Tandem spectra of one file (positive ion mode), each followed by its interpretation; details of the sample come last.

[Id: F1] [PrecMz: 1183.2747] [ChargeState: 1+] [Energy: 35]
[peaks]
'1165.692','13.8'
'1139.633','17.3'
'1097.355','36.5'
'813.345','12.4'
'788.934','59.4'
'752.895','32.1'
'667.988','18.1'
'627.127','20.4'
'607.333','12.3'
'541.238','20.9'
'505.346','19.2'
'443.181','17.6' = C35H23+
'395.124','100.0' = C24H20NaO4+
'359.043','20.8' = C8H16NaO14+
Ion formula probably C52H56NaO30+. Confidence 0.51. Eluted at 56.5 min.

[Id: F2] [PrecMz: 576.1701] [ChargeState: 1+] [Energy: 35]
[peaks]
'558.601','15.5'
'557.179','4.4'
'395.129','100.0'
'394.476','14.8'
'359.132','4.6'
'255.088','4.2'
Ranked ion formulas (unconfirmed): C27H30NO13+ 0.60. The first would be C27H26O13 as [M+NH4]+. Assuming C27H30NO13+: fragment formulas: 395.129 C26H19O4+, 359.132 C16H23O9+. Eluted at 56.8 min.

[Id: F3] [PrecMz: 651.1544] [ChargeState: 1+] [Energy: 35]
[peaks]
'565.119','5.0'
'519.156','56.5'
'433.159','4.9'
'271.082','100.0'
Ranked ion formulas (unconfirmed): C21H37N2O17P2+ 0.09. Eluted at 56.9 min.

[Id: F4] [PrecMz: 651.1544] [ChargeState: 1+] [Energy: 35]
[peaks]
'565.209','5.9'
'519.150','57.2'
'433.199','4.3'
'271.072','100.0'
Ranked ion formulas (unconfirmed): C21H37N2O17P2+ 0.12. Eluted at 56.9 min.

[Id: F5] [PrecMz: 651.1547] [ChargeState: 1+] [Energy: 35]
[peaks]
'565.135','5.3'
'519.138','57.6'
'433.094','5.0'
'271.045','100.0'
Ranked ion formulas (unconfirmed): C23H32N4O16P+ 0.15. Eluted at 56.9 min.

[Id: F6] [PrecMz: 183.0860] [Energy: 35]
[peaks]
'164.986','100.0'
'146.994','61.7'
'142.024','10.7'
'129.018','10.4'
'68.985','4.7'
Reads as inorganic or metal-containing ion. A better scan would help confirm this. Confidence 0.78. The spectrum may be mixed. Eluted at 57.0 min.

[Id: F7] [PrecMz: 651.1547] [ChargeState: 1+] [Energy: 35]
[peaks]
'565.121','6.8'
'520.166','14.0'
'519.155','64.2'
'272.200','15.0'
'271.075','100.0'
Ranked ion formulas (unconfirmed): C21H37N2O17P2+ 0.12. Eluted at 57.0 min.

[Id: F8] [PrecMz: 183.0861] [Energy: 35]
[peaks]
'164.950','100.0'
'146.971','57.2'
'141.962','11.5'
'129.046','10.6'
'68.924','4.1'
Reads as inorganic or metal-containing ion. A better scan would help confirm this. Confidence 0.78. Eluted at 57.1 min.

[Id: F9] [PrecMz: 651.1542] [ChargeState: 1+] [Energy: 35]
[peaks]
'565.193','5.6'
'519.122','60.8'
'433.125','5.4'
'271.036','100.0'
Composition C29H31O17+; not identified further. A better scan would help confirm this. Much of the strong signal is not assigned to this ion. Eluted at 57.4 min.

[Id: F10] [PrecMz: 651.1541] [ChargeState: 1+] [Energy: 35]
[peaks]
'565.282','5.3'
'519.148','55.7' = C25H27O12+
'433.221','5.5'
'271.053','100.0'
Composition C29H31O17+; not identified further. A better scan would help confirm this. Confidence 0.98. Eluted at 57.5 min.

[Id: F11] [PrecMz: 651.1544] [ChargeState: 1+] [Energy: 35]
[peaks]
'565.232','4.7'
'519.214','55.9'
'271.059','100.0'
Composition C29H31O17+; not identified further. A better scan would help confirm this. Eluted at 57.5 min.

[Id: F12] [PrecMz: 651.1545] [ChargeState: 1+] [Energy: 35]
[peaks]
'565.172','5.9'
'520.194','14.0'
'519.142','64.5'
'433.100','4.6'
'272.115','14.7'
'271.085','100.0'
Composition C29H31O17+; not identified further. A better scan would help confirm this. Much of the strong signal is not assigned to this ion. Eluted at 57.6 min.

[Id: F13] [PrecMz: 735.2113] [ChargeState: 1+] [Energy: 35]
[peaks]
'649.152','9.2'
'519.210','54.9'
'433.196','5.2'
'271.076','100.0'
Ranked ion formulas (unconfirmed): C28H40N4O17P+ 0.12. Eluted at 57.9 min.

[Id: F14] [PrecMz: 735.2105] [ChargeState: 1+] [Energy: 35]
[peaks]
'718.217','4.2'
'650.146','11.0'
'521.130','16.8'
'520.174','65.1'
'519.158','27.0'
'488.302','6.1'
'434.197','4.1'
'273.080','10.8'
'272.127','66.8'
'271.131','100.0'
Ranked ion formulas (unconfirmed): C30H43N2O15S2+ 0.22. Eluted at 58.1 min.

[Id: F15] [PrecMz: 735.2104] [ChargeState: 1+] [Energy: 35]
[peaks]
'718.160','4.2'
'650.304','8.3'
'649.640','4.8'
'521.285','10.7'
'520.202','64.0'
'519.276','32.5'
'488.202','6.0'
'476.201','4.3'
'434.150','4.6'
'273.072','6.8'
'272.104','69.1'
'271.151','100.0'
Ranked ion formulas (unconfirmed): C30H43N2O15S2+ 0.27. Eluted at 58.1 min.

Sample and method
Listed for the study as a whole: Petroselinum crispum, blank sample
Acquired on: LTQ-FT (Thermo Fisher Scientific)
Run details: organism: Petroselinum crispum; treatment: cultivation shelf grown; cultivar: Paramount
Project: LC-MS analysis of parsley
